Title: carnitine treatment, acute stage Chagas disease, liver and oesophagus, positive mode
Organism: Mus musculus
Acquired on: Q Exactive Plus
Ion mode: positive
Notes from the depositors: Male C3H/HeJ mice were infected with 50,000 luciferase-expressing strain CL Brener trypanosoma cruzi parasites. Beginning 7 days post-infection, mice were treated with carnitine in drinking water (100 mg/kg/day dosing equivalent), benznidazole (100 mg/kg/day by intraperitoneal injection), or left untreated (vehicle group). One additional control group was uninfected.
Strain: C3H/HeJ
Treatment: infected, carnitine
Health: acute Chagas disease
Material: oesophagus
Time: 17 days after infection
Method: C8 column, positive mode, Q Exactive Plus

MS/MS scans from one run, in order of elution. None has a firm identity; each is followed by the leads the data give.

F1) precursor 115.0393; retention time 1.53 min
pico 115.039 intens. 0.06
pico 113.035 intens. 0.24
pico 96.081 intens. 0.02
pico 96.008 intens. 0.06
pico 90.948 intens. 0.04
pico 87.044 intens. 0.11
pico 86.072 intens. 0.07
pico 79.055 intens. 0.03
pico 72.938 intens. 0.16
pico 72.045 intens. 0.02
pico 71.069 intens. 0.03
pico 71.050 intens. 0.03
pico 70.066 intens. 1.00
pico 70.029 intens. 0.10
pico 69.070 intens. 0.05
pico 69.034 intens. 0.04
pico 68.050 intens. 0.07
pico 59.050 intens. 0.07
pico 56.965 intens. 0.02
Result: Mass differences fit CO to 87.044. Low-mass fragments fit 87.044 C4H7O2+, 70.029 C3H4NO+, 59.050 C3H7O+.

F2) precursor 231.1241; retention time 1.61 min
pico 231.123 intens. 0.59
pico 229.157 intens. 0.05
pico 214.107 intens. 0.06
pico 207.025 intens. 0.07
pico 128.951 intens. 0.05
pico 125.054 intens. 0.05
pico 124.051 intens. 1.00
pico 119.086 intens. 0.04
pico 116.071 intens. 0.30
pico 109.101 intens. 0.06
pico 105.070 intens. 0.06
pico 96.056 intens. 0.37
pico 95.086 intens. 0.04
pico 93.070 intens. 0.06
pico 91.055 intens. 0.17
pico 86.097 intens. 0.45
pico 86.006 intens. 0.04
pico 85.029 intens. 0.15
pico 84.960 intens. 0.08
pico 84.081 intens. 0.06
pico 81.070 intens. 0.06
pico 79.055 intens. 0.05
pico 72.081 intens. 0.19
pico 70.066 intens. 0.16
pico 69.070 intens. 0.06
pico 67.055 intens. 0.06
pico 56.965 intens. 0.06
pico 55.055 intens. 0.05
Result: Tentative formulas, best first: C12H15N4O+ 0.16. Low-mass fragments fit 124.051 C5H6N3O+, 109.101 C8H13+, 93.070 C7H9+, 86.097 C5H12N+, 85.029 C4H5O2+, 84.081 C5H10N+, 81.070 C6H9+, 79.055 C6H7+, 72.081 C4H10N+, 70.066 C4H8N+, 69.070 C5H9+, 67.055 C5H7+, 55.055 C4H7+.

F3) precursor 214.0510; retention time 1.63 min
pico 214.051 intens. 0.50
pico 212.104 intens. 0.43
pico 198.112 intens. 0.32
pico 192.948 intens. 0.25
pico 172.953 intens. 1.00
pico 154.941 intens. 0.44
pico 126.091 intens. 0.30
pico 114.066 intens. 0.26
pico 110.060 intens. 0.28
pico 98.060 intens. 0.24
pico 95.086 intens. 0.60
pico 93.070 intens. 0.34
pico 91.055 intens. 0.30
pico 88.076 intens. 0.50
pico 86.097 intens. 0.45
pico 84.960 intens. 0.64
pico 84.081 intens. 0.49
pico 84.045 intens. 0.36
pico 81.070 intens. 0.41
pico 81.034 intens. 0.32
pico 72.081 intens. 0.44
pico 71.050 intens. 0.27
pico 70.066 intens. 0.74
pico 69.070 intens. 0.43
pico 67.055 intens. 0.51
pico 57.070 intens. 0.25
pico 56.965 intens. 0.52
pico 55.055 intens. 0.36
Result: Low-mass fragments fit 81.034 C5H5O+.

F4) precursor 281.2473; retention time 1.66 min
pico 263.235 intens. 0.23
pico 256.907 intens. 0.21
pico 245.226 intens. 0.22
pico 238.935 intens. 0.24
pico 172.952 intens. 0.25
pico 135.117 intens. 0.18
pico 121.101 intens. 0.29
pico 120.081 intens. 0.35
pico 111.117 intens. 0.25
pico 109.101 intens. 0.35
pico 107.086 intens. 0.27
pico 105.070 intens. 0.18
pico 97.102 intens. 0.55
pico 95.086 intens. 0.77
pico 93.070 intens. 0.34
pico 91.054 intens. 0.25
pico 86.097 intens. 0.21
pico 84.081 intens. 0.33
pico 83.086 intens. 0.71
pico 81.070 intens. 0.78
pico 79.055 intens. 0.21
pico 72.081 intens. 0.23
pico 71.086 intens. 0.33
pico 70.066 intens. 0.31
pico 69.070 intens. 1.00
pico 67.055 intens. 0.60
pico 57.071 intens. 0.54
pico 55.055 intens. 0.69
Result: Mass differences fit 2 H2O to 245.226. Low-mass fragments fit 135.117 C10H15+, 121.101 C9H13+, 111.117 C8H15+, 109.101 C8H13+, 107.086 C8H11+, 97.102 C7H13+, 95.086 C7H11+, 93.070 C7H9+, 83.086 C6H11+, 81.070 C6H9+, 79.055 C6H7+, 72.081 C4H10N+, 71.086 C5H11+, 70.066 C4H8N+, 69.070 C5H9+, 67.055 C5H7+, 57.071 C4H9+, 55.055 C4H7+.

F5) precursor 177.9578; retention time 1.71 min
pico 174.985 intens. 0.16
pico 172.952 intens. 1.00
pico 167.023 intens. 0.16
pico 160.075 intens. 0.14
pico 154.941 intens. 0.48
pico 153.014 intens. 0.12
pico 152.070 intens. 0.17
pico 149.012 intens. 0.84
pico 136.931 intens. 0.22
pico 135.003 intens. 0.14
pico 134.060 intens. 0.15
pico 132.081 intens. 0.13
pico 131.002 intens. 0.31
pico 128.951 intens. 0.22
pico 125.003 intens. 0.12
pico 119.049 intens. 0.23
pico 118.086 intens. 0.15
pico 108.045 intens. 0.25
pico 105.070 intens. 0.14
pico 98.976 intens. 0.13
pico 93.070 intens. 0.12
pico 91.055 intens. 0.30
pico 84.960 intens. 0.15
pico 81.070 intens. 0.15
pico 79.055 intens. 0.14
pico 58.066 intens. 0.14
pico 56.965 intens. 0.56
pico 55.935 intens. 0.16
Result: Reads as metal adduct ion.

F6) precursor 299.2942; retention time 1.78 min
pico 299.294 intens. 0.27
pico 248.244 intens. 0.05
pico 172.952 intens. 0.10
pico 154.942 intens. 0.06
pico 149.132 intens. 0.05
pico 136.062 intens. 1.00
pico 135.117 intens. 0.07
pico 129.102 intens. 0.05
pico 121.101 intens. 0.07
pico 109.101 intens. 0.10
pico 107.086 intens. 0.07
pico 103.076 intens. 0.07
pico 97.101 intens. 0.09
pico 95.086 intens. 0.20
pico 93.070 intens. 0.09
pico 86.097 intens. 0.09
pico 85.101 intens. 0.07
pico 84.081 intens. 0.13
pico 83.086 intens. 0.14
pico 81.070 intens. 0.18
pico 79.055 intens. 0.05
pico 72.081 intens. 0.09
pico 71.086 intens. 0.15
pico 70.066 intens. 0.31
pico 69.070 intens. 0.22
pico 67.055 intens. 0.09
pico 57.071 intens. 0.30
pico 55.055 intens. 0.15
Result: Low-mass fragments fit 97.101 C7H13+, 95.086 C7H11+, 93.070 C7H9+, 86.097 C5H12N+, 85.101 C6H13+, 84.081 C5H10N+, 83.086 C6H11+, 81.070 C6H9+, 79.055 C6H7+, 72.081 C4H10N+, 71.086 C5H11+, 70.066 C4H8N+, 69.070 C5H9+, 67.055 C5H7+, 57.071 C4H9+, 55.055 C4H7+.

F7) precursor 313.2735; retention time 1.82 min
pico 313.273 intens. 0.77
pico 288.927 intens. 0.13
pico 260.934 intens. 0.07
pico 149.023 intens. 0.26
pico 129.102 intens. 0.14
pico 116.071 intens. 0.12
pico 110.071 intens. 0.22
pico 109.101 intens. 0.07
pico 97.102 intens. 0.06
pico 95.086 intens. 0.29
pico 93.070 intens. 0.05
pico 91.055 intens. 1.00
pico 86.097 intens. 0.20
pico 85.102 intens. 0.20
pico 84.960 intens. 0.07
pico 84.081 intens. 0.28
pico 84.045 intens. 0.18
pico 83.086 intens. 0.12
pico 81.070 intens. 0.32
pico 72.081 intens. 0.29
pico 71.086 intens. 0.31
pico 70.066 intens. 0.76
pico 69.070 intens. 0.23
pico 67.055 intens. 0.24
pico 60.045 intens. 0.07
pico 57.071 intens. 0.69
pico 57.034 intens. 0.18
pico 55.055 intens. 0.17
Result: Low-mass fragments fit 110.071 C5H8N3+, 109.101 C8H13+, 97.102 C7H13+, 95.086 C7H11+, 93.070 C7H9+, 91.055 C7H7+, 86.097 C5H12N+, 85.102 C6H13+, 84.081 C5H10N+, 84.045 C4H6NO+, 83.086 C6H11+, 81.070 C6H9+, 72.081 C4H10N+, 71.086 C5H11+, 70.066 C4H8N+, 69.070 C5H9+, 67.055 C5H7+, 60.045 C2H6NO+, 57.071 C4H9+, 57.034 C3H5O+, 55.055 C4H7+.

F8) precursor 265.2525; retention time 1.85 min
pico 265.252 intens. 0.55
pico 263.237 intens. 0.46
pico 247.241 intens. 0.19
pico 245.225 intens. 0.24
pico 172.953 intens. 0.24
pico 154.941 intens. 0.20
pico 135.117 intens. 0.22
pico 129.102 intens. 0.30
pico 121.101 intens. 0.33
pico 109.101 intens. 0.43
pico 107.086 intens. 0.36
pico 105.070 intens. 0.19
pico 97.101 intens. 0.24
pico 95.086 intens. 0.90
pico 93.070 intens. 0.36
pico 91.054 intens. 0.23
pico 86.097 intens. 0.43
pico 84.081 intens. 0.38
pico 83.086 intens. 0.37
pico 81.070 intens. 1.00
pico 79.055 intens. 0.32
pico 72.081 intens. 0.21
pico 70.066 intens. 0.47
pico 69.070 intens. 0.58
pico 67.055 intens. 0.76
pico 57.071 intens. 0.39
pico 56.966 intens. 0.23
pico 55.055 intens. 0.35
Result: Low-mass fragments fit 135.117 C10H15+, 121.101 C9H13+, 109.101 C8H13+, 107.086 C8H11+, 97.101 C7H13+, 95.086 C7H11+, 93.070 C7H9+, 83.086 C6H11+, 81.070 C6H9+, 79.055 C6H7+, 69.070 C5H9+, 67.055 C5H7+, 57.071 C4H9+, 55.055 C4H7+.

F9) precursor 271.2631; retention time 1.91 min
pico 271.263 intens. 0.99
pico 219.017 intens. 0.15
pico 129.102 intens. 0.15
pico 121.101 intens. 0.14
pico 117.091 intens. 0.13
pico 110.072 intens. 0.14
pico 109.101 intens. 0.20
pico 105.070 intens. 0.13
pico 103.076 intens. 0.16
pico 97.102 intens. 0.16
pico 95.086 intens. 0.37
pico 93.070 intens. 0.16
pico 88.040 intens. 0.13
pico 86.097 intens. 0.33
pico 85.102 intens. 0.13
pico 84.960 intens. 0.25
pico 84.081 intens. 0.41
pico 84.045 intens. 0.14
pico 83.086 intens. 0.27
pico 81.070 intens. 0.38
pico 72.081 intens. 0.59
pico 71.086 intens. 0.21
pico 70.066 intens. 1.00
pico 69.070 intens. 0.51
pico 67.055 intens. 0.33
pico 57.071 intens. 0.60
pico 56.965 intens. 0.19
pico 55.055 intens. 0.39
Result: Low-mass fragments fit 103.076 C5H11O2+, 97.102 C7H13+, 85.102 C6H13+, 83.086 C6H11+, 71.086 C5H11+, 70.066 C4H8N+, 69.070 C5H9+, 67.055 C5H7+, 57.071 C4H9+, 55.055 C4H7+.

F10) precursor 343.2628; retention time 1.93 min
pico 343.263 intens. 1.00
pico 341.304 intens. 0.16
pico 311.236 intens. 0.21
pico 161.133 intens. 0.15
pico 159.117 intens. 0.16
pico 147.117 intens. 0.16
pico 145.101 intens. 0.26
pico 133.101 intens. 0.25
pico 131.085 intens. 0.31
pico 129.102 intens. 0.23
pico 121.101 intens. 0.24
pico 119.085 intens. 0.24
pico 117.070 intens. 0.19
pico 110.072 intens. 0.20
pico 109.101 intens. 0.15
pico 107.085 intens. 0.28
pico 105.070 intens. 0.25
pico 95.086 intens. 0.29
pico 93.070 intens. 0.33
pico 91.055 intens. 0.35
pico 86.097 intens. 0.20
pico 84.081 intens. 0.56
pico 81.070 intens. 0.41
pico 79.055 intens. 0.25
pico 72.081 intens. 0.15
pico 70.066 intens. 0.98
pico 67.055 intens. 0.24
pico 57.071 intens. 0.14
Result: Low-mass fragments fit 161.133 C12H17+, 159.117 C12H15+, 147.117 C11H15+, 145.101 C11H13+, 133.101 C10H13+, 131.085 C10H11+, 121.101 C9H13+, 119.085 C9H11+, 117.070 C9H9+, 109.101 C8H13+, 107.085 C8H11+, 105.070 C8H9+, 95.086 C7H11+, 93.070 C7H9+, 91.055 C7H7+, 86.097 C5H12N+, 84.081 C5H10N+, 81.070 C6H9+, 79.055 C6H7+, 72.081 C4H10N+, 70.066 C4H8N+, 67.055 C5H7+, 57.071 C4H9+.

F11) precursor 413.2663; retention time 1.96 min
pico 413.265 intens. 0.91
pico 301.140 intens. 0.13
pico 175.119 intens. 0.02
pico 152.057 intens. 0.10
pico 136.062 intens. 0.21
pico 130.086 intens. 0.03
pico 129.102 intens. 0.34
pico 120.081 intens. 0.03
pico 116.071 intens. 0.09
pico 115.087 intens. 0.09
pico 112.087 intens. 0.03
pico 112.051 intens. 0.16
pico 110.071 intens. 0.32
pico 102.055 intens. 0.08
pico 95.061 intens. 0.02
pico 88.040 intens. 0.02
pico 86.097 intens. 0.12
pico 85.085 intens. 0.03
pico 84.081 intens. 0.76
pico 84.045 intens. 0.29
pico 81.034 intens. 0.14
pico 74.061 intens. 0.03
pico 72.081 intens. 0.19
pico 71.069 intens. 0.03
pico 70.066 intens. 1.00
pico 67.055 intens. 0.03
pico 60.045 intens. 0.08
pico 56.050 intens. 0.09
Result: Low-mass fragments fit 116.071 C5H10NO2+, 115.087 C5H11N2O+, 102.055 C4H8NO2+, 86.097 C5H12N+, 84.081 C5H10N+, 84.045 C4H6NO+, 81.034 C5H5O+, 72.081 C4H10N+, 70.066 C4H8N+, 60.045 C2H6NO+, 56.050 C3H6N+.

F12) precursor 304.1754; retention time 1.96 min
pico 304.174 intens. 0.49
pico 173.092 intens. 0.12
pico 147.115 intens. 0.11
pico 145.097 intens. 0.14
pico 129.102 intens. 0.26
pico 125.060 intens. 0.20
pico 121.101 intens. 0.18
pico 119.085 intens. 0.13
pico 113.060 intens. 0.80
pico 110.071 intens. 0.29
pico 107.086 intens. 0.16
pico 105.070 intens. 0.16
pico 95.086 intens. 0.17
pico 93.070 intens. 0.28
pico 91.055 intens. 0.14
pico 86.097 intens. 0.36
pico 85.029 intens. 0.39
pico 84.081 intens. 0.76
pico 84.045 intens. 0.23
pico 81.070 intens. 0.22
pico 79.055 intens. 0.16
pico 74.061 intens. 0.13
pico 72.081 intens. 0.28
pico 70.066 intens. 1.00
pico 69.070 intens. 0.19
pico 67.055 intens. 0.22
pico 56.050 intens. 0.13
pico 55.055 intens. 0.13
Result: A weak lead: CAR 7:1;O2, C14H25NO6, [M+H]+. A better scan would help confirm this.
Peak formulas, by exact mass: 304.174: C14H26NO6+ precursor; 125.060: C7H9O2+ (loss of C7H17NO4); 121.101: C9H13+ (loss of C5H13NO6); 119.085: C9H11+ (loss of C5H15NO6); 113.060: C6H9O2+ (loss of C8H17NO4); 107.086: C8H11+ (loss of C6H15NO6); 105.070: C8H9+ (loss of C6H17NO6); 95.086: C7H11+; 93.070: C7H9+; 91.055: C7H7+; 86.097: C5H12N+; 85.029: C4H5O2+; 84.081: C5H10N+; 84.045: C4H6NO+; 81.070: C6H9+; 79.055: C6H7+; 74.061: C3H8NO+; 72.081: C4H10N+; 70.066: C4H8N+; 69.070: C5H9+; 67.055: C5H7+; 56.050: C3H6N+; 55.055: C4H7+

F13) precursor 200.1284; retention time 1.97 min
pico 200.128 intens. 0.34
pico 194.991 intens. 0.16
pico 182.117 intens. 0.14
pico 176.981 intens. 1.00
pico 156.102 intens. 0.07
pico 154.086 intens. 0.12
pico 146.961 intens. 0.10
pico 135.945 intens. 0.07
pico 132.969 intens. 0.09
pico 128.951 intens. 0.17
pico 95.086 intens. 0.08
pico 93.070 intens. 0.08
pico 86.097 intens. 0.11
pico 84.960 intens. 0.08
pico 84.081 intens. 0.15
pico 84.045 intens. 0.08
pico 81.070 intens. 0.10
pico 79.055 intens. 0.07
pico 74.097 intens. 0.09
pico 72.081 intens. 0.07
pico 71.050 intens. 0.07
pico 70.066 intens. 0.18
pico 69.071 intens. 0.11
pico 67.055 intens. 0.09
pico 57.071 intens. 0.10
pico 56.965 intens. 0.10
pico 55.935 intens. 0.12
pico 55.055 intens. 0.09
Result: Tentative composition C10H18NO3+.

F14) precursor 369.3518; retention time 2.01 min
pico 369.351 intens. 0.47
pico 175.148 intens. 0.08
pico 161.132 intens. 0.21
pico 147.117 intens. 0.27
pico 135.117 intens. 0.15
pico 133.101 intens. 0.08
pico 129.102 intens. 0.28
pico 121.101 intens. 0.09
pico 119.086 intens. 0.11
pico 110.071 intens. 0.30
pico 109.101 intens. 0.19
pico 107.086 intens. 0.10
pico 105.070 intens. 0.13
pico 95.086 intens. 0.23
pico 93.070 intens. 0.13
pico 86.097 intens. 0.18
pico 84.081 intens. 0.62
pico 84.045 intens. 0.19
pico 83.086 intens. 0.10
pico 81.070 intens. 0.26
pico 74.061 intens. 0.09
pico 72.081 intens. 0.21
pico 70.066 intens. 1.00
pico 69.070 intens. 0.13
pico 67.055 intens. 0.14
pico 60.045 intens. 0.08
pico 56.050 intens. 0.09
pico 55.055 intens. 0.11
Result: Low-mass fragments fit 161.132 C12H17+, 147.117 C11H15+, 135.117 C10H15+, 133.101 C10H13+, 121.101 C9H13+, 119.086 C9H11+, 109.101 C8H13+, 107.086 C8H11+, 105.070 C8H9+, 95.086 C7H11+, 93.070 C7H9+, 86.097 C5H12N+, 84.081 C5H10N+, 84.045 C4H6NO+, 83.086 C6H11+, 81.070 C6H9+, 74.061 C3H8NO+, 72.081 C4H10N+, 70.066 C4H8N+, 69.070 C5H9+, 67.055 C5H7+, 60.045 C2H6NO+, 56.050 C3H6N+, 55.055 C4H7+.

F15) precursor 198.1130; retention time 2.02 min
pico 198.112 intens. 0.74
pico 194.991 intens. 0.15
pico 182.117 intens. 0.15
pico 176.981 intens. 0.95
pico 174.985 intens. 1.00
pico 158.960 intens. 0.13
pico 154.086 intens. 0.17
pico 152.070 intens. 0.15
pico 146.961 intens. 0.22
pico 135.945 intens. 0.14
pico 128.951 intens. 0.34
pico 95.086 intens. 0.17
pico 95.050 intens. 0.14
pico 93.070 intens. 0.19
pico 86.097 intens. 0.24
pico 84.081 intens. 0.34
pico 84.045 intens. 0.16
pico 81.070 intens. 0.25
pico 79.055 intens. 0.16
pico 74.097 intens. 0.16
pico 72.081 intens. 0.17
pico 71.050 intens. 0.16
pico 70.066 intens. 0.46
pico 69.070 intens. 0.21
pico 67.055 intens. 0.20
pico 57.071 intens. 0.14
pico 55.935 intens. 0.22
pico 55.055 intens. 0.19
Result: The ion is C10H16NO3+.
Structure candidates for C10H12O3 [M+NH4]+, most likely first: Coniferyl alcohol, COc1cc(C=CCO)ccc1O, p=0.11; something else, p=0.89
Peak formulas, by exact mass: 198.112: C10H16NO3+ precursor; 154.086: C8H12NO2+ (loss of C2H4O); 152.070: C8H10NO2+ (loss of C2H6O); 95.086: C7H11+ (loss of C3H5NO3); 95.050: C6H7O+ (loss of C4H9NO2); 93.070: C7H9+ (loss of C3H7NO3); 86.097: C5H12N+ (loss of C5H4O3); 84.081: C5H10N+ (loss of C5H6O3); 84.045: C4H6NO+ (loss of C6H10O2); 81.070: C6H9+ (loss of C4H7NO3); 79.055: C6H7+ (loss of C4H9NO3); 74.097: C4H12N+ (loss of C6H4O3); 72.081: C4H10N+ (loss of C6H6O3); 71.050: C4H7O+ (loss of C6H9NO2); 70.066: C4H8N+ (loss of C6H8O3); 69.070: C5H9+ (loss of C5H7NO3); 67.055: C5H7+ (loss of C5H9NO3); 57.071: C4H9+ (loss of C6H7NO3); 55.055: C4H7+ (loss of C6H9NO3)

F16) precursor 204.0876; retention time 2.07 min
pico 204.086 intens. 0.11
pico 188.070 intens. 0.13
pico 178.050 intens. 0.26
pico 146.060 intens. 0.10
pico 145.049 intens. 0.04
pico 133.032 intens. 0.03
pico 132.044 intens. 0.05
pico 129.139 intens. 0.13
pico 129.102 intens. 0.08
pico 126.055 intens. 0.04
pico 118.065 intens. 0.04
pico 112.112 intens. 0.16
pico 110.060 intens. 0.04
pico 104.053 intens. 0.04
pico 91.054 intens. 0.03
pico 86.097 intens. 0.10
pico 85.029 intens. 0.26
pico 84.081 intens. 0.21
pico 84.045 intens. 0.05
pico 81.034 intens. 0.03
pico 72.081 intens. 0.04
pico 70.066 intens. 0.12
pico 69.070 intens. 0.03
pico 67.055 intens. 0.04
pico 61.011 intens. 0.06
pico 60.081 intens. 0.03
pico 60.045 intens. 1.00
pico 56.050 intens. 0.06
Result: Tentative composition C8H14NO5+. A better scan would help confirm this.
Peak formulas, by exact mass: 204.086: C8H14NO5+ precursor; 145.049: C6H9O4+ (loss of C2H5NO); 132.044: C8H6NO+ (loss of H8O4); 86.097: C5H12N+ (loss of C3H2O5); 85.029: C4H5O2+ (loss of C4H9NO3); 84.081: C5H10N+ (loss of C3H4O5); 84.045: C4H6NO+ (loss of C4H8O4); 72.081: C4H10N+ (loss of C4H4O5); 70.066: C4H8N+ (loss of C4H6O5); 60.045: C2H6NO+ (loss of C6H8O4); 56.050: C3H6N+ (loss of C5H8O5)

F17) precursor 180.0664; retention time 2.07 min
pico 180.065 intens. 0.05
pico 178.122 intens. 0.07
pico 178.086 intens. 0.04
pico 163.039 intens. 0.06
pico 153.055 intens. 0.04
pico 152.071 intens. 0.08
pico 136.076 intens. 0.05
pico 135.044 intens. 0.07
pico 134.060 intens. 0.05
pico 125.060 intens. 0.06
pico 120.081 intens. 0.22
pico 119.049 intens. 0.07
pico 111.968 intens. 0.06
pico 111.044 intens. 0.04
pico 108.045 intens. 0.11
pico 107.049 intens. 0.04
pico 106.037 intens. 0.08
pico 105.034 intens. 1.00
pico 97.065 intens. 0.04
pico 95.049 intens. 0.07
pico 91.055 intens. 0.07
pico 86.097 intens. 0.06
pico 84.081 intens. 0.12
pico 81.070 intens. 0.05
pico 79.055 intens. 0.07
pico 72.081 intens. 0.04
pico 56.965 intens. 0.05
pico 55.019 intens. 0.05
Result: Tentative composition C9H10NO3+. A better scan would help confirm this.
Structure candidates for C9H9NO3 [M+H]+, most likely first: Hippuric acid, O=C(O)CNC(=O)c1ccccc1, p=0.30; something else, p=0.70
Peak formulas, by exact mass: 180.065: C9H10NO3+ precursor; 163.039: C9H7O3+ (loss of NH3); 153.055: C8H9O3+ (loss of HCN); 152.071: C8H10NO2+ (loss of CO); 136.076: C8H10NO+ (loss of CO2); 135.044: C8H7O2+ (loss of CH3NO); 134.060: C8H8NO+ (loss of CH2O2); 125.060: C7H9O2+ (loss of C2HNO); 119.049: C8H7O+ (loss of CH3NO2); 108.045: C6H6NO+ (loss of C3H4O2); 105.034: C7H5O+ (loss of C2H5NO2); 97.065: C6H9O+ (loss of C3HNO2); 95.049: C6H7O+ (loss of C3H3NO2); 91.055: C7H7+ (loss of C2H3NO3); 81.070: C6H9+ (loss of C3HNO3); 79.055: C6H7+ (loss of C3H3NO3); 55.019: C3H3O+ (loss of C6H7NO2)

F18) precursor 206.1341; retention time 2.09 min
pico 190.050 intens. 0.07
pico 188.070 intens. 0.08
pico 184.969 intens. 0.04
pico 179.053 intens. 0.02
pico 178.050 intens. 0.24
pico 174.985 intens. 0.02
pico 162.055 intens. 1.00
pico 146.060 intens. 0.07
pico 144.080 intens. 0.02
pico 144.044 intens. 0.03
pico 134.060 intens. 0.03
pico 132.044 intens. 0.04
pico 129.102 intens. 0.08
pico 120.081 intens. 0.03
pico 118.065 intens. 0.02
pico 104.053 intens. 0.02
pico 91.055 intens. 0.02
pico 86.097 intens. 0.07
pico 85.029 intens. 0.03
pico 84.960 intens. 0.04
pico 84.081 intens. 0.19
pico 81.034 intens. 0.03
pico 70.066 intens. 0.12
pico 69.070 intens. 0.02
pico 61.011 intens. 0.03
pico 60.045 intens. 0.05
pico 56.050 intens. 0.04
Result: Low-mass fragments fit 86.097 C5H12N+, 84.081 C5H10N+, 70.066 C4H8N+, 60.045 C2H6NO+.

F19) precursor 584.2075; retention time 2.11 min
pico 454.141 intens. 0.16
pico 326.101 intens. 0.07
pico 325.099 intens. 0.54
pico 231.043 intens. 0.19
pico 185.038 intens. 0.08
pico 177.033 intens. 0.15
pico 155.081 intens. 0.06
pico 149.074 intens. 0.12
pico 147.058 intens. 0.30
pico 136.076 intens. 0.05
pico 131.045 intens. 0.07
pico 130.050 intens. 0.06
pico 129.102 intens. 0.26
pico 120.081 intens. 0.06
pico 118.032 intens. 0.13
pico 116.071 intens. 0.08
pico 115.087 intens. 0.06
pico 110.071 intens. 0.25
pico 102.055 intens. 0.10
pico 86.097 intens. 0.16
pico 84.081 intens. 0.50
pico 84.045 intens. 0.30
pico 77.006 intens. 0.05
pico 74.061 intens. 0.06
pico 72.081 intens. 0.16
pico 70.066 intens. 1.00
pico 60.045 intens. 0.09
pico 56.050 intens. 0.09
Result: Tentative composition C21H38N5O10S2+.
Structure candidates for C21H37N5O10S2 [M+H]+, most likely first: CC(C)(CO)C(O)C(=O)NCCC(=O)NCCSSCC(NC(=O)CCC(N)C(=O)O)C(=O)NCC(=O)O (in silico), p=0.16; something else, p=0.84
Peak formulas, by exact mass: 231.043: C8H11N2O4S+; 155.081: C7H11N2O2+; 149.074: C5H13N2OS+; 147.058: C5H11N2OS+; 136.076: C8H10NO+; 131.045: C4H7N2O3+; 130.050: C5H8NO3+; 129.102: C6H13N2O+; 120.081: C8H10N+; 118.032: C4H8NOS+; 116.071: C5H10NO2+; 115.087: C5H11N2O+; 110.071: C5H8N3+; 102.055: C4H8NO2+; 86.097: C5H12N+; 84.081: C5H10N+; 84.045: C4H6NO+; 77.006: C2H5OS+; 74.061: C3H8NO+; 72.081: C4H10N+; 70.066: C4H8N+; 60.045: C2H6NO+; 56.050: C3H6N+
